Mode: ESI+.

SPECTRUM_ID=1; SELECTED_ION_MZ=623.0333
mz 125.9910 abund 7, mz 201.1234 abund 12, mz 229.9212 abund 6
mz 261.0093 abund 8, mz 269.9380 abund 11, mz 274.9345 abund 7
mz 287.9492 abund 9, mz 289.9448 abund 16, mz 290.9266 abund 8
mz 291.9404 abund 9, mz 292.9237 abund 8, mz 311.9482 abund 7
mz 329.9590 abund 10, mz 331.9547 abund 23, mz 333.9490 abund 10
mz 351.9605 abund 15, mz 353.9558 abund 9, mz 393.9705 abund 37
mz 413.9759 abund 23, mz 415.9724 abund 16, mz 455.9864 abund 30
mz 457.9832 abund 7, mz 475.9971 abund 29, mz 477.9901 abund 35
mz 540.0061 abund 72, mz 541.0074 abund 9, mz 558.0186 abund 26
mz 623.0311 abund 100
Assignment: Unknown. It comes off at 325 s.

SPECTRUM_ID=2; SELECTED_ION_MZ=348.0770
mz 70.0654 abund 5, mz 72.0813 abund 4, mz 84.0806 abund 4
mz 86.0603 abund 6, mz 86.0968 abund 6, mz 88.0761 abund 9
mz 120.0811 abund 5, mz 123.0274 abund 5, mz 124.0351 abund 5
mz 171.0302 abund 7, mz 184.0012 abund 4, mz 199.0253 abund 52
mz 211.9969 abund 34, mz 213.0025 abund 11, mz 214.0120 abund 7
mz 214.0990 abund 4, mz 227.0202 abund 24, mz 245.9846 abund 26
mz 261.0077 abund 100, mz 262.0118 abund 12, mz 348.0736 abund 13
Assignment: Fragments: 261.0077 C10H13O2S3+, 227.0202 C10H11O2S2+, 199.0253 C9H11OS2+, 171.0302 C8H11S2+, 88.0761 C4H10NO+, 86.0968 C5H12N+. Tentative composition C14H22NO3S3+. It comes off at 311 s.

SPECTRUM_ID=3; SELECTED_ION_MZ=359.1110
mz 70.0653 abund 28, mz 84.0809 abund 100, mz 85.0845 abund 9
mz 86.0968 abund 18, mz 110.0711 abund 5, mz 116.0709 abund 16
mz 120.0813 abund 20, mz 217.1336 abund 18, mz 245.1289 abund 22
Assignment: Small ions: 120.0813 C8H10N+, 116.0709 C5H10NO2+, 86.0968 C5H12N+, 84.0809 C5H10N+, 70.0653 C4H8N+. Often a marker: 120.0813 (phenylalanine immonium), 86.0968 (leucine or isoleucine immonium), 84.0809 (lysine or pipecolate immonium); isomers are possible. Ranked ion formulas (unconfirmed): C15H15N6O5+ (score 0.27, explains 93%); C15H23N2O4S2+ (score 0.11, explains 88%). It comes off at 275 s.

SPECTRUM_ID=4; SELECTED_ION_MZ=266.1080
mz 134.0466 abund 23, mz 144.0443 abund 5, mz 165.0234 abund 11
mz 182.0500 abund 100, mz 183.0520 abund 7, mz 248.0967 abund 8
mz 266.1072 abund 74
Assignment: Peaks explained: 248.0967 C11H14N5S+, 182.0500 C6H8N5S+, 165.0234 C6H5N4S+, 134.0466 C5H4N5+. Likely CSc1nc(NCC=C(C)CO)c2[nH]cnc2n1 (C11H15N5OS, [M+H]+). It comes off at 289 s.
Candidates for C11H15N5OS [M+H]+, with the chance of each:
  CSc1nc(NCC=C(C)CO)c2[nH]cnc2n1: 73%
  none of these: 27%

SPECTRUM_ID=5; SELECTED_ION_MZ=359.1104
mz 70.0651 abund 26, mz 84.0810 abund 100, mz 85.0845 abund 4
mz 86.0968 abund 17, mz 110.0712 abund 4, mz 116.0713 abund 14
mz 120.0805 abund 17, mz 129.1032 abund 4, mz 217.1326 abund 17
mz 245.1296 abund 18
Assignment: Small ions: 120.0805 C8H10N+, 116.0713 C5H10NO2+, 86.0968 C5H12N+, 84.0810 C5H10N+, 70.0651 C4H8N+. Often a marker: 120.0805 (phenylalanine immonium), 86.0968 (leucine or isoleucine immonium), 84.0810 (lysine or pipecolate immonium); isomers are possible. Ranked ion formulas (unconfirmed): C15H23N2O4S2+ (score 0.19, explains 90%). It comes off at 273 s.

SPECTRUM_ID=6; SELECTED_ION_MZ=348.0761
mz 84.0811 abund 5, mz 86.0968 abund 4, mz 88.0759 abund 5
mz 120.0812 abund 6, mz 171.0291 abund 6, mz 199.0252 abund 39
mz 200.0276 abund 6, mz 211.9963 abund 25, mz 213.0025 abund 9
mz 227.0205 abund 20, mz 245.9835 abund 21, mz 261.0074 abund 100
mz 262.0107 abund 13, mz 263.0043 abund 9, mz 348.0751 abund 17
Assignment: Peaks explained: 261.0074 C10H13O2S3+, 227.0205 C10H11O2S2+, 199.0252 C9H11OS2+, 120.0812 C8H10N+. Tentative composition C14H22NO3S3+. It comes off at 296 s.

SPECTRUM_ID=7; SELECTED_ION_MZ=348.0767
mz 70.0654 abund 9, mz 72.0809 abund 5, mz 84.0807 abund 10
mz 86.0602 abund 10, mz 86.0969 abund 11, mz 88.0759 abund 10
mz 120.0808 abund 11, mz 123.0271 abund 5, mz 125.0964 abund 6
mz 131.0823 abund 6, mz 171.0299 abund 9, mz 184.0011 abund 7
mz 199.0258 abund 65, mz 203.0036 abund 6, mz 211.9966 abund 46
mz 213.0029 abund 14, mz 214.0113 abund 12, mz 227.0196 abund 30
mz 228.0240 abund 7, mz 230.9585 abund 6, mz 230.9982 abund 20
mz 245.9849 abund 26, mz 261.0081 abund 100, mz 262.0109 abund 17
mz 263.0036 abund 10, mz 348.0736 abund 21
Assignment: Likely formula C14H21NO3S3 ([M+H]+, ion C14H22NO3S3+). It comes off at 312 s.
Candidates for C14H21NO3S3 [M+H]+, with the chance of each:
  CSc1c(O)c(SC)c(SC)c(O)c1CN1CCOCC1 (in silico): 16%
  none of these: 84%

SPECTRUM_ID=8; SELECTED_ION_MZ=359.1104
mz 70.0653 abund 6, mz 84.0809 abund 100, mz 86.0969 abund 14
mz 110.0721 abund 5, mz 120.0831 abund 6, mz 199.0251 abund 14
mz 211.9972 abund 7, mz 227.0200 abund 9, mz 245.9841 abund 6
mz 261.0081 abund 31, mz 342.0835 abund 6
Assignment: Small ions: 86.0969 C5H12N+, 84.0809 C5H10N+, 70.0653 C4H8N+. Often a marker: 84.0809 (lysine or pipecolate immonium); isomers are possible. It comes off at 291 s.

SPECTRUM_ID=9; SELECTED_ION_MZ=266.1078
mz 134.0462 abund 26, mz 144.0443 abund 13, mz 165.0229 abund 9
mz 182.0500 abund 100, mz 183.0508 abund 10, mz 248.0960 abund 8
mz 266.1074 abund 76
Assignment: Likely CSc1nc(NCC=C(C)CO)c2[nH]cnc2n1 (C11H15N5OS, [M+H]+). Class: Imidazopyrimidines. It comes off at 288 s.
Candidates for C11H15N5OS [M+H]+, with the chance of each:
  CSc1nc(NCC=C(C)CO)c2[nH]cnc2n1: 73%
  none of these: 27%

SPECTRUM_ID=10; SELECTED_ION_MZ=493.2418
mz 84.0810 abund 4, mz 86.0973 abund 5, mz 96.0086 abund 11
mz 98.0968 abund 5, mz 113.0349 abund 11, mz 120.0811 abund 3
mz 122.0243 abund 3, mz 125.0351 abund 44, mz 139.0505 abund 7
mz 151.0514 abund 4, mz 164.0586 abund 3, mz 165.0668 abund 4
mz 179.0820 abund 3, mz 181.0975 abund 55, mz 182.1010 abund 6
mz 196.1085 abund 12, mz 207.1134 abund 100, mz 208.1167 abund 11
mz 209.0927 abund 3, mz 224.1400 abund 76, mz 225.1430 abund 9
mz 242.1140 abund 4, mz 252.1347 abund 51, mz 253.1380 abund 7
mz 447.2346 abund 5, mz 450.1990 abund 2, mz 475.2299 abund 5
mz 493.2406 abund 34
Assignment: Tentative composition C22H33N6O7+. It comes off at 318 s.

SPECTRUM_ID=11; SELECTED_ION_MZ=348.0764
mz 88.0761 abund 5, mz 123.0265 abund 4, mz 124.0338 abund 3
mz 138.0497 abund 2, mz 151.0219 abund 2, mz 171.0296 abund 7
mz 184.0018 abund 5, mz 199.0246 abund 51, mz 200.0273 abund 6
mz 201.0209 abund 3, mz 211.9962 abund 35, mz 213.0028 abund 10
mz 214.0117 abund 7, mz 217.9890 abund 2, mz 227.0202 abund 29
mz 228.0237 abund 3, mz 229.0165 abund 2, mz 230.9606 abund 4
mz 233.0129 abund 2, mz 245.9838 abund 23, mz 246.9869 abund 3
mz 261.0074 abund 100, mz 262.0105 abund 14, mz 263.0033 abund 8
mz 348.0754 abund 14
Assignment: Tentative composition C14H22NO3S3+. It comes off at 297 s.

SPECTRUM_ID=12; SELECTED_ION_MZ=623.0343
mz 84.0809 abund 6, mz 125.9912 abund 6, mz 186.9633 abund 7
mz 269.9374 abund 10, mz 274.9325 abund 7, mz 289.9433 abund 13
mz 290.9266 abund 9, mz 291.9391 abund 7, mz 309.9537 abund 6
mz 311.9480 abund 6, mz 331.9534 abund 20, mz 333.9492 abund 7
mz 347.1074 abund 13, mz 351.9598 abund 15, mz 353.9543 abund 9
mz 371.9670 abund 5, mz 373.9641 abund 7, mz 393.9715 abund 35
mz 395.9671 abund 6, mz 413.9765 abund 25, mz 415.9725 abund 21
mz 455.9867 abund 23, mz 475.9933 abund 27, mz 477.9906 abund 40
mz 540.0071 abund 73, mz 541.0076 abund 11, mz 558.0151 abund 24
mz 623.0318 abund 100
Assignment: Small ions: 84.0809 C5H10N+. It comes off at 275 s.

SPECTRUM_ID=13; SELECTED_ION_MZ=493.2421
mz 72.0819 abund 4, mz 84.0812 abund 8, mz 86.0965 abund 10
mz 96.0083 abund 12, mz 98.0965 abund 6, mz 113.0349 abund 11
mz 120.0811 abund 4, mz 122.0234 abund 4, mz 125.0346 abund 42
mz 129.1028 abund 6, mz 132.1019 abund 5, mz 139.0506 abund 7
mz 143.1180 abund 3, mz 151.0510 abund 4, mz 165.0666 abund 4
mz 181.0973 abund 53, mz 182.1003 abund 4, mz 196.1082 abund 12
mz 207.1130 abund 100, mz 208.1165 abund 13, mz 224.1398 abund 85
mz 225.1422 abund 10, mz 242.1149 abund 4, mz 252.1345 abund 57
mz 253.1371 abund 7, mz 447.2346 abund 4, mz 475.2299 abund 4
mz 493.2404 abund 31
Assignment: Tentative composition C22H33N6O7+. It comes off at 315 s.

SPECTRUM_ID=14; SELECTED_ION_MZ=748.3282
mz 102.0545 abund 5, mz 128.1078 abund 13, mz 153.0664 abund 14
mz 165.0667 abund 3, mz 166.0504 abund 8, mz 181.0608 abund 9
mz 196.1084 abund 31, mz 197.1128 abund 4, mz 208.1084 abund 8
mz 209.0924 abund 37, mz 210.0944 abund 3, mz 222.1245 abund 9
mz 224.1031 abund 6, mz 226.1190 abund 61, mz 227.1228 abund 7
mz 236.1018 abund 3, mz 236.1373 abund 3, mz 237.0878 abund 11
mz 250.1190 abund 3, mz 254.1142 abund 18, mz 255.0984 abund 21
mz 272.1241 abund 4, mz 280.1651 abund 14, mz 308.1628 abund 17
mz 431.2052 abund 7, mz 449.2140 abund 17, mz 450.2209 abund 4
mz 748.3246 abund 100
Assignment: Small ions: 128.1078 C7H14NO+, 102.0545 C4H8NO2+. It comes off at 306 s.

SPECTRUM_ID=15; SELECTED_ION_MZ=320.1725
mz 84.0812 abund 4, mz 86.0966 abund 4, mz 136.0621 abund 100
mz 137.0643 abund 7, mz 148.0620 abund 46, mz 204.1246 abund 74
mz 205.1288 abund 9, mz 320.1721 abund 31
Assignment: Likely formula C15H21N5O3 ([M+H]+, ion C15H22N5O3+). It comes off at 307 s.
Candidates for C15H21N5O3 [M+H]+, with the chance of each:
  CC(C)=CCNc1ncnc2c1ncn2C1CC(O)C(CO)O1: 30%
  5  -Deoxy-deoxyzeatin riboside, CC(C)=CCNc1ncnc2c1ncn2C1OC(C)C(O)C1O: 4%
  none of these: 66%

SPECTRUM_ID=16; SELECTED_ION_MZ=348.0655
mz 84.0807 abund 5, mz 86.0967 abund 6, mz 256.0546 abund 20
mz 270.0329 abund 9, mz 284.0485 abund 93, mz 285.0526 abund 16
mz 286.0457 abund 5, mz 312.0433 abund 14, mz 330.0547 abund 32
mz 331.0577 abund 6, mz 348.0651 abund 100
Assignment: Precursor loses H2O to 330.0547, 2 H2O to 312.0433, CH2O2 + H2O to 284.0485. Small ions: 86.0967 C5H12N+. Ranked ion formulas (unconfirmed): C15H14N3O5S+ (score 0.74, explains 94%). Top candidate: [M+H]+ of C15H13N3O5S. It comes off at 251 s.

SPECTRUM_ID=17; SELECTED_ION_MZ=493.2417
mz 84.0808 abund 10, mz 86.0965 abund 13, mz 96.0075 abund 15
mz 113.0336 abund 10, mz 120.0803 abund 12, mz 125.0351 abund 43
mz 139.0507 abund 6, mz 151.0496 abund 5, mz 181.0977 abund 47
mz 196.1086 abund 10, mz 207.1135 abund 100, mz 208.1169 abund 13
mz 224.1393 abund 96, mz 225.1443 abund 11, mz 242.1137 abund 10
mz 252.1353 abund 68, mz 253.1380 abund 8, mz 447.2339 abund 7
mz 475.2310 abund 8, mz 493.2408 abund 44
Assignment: Fragments: 252.1353 C12H18N3O3+, 224.1393 C11H18N3O2+, 207.1135 C11H15N2O2+, 181.0977 C9H13N2O2+, 125.0351 C5H5N2O2+, 96.0075 C4H2NO2+. Tentative composition C22H33N6O7+. It comes off at 303 s.

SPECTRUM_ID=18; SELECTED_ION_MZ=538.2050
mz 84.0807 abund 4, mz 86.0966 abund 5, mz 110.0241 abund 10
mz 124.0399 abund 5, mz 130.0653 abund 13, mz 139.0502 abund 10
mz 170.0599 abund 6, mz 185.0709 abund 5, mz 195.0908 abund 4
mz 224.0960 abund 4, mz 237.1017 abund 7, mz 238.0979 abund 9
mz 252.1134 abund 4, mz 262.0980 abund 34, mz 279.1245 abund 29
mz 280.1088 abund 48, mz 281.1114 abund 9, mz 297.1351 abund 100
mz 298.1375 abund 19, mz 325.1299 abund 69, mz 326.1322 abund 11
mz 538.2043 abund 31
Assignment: Small ions: 139.0502 C6H7N2O2+, 130.0653 C9H8N+, 124.0399 C6H6NO2+, 110.0241 C5H4NO2+. It comes off at 290 s.

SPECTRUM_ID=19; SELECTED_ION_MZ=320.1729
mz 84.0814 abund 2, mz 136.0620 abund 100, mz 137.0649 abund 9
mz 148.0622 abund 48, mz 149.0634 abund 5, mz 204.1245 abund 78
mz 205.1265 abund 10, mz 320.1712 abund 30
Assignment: Peaks explained: 204.1245 C10H14N5+, 148.0622 C6H6N5+, 136.0620 C5H6N5+. Likely formula C15H21N5O3 ([M+H]+, ion C15H22N5O3+). It comes off at 308 s.
Candidates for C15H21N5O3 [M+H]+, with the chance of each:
  CC(C)=CCNc1ncnc2c1ncn2C1CC(O)C(CO)O1: 30%
  5  -Deoxy-deoxyzeatin riboside, CC(C)=CCNc1ncnc2c1ncn2C1OC(C)C(O)C1O: 4%
  none of these: 66%

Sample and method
Organism: Burkholderia cenocepacia
MS platform: impact II
Strain: J2315
Medium: synthetic CF sputum medium (SCFM2)
Method: positive mode, impact II
Genotype: wild type
Dataset: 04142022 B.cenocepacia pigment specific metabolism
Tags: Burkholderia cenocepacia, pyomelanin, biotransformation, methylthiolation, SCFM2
